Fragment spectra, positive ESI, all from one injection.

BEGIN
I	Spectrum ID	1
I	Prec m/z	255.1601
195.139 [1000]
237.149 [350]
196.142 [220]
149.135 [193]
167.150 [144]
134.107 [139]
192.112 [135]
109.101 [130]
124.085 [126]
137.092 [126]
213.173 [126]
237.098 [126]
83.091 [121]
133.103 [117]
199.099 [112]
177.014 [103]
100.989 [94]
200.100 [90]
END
Composition C14H23O4+; not identified further. A better scan would help confirm this. Some main peaks are unassigned, so the spectrum may be mixed. Eluted at 201 s.

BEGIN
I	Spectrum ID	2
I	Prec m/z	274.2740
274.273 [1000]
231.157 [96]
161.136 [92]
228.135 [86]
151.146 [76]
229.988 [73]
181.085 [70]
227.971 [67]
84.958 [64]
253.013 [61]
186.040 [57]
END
Ion formula probably C16H36NO2+. Eluted at 204 s.

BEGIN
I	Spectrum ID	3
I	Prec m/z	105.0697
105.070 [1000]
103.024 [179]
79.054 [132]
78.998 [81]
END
Ion formula probably C8H9+. Eluted at 205 s.

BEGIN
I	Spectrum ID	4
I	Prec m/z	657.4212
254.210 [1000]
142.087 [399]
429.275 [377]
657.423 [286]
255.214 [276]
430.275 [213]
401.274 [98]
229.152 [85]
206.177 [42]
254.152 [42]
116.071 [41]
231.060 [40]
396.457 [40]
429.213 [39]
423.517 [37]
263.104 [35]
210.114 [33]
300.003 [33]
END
Ion formula probably C36H57N4O7+. Eluted at 221 s.
Peaks:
- 657.423 C36H57N4O7+ (precursor)
- 430.275 C20H38N4O6+•
- 429.275 C25H37N2O4+
- 401.274 C19H37N4O5+
- 254.210 C15H28NO2+
- 254.152 C17H20NO+
- 231.060 C8H11N2O6+
- 229.152 C11H21N2O3+
- 142.087 C7H12NO2+
- 116.071 C5H10NO2+

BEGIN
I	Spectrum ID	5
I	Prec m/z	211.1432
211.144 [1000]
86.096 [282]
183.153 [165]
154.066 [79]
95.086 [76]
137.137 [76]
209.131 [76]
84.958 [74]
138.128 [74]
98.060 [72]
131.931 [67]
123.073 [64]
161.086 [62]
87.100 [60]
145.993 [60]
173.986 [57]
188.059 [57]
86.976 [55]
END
Ion formula probably C11H19N2O2+. Eluted at 223 s.

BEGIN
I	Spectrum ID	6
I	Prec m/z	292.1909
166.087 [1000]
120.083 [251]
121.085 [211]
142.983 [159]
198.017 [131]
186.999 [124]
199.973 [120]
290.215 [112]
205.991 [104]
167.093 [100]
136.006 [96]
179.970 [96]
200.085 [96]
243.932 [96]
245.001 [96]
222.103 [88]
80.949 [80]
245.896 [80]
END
Composition C17H26NO3+; not identified further. Eluted at 228 s.

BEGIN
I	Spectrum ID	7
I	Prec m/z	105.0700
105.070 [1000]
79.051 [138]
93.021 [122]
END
Composition C8H9+; not identified further. A better scan would help confirm this. Eluted at 247 s.

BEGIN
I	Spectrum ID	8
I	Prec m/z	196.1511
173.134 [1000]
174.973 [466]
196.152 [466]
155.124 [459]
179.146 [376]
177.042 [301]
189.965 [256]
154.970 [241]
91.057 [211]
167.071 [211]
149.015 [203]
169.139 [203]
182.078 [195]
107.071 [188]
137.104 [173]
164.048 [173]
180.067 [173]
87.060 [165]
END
Precursor loses HCN to 169.139. Eluted at 253 s.

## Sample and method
Organism listed for the study: Homo sapiens
Acquired on: maXis
Preparation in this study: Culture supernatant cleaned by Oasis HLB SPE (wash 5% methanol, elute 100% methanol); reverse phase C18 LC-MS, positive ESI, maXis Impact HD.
Material: culture supernatant
Medium: tryptic soy broth
Method: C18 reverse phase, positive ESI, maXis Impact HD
Strain: Parabacteroides sp. 31 2
Setting: anaerobic
Extract: SPE, 100% methanol elution
Data set: HMP cultures full set
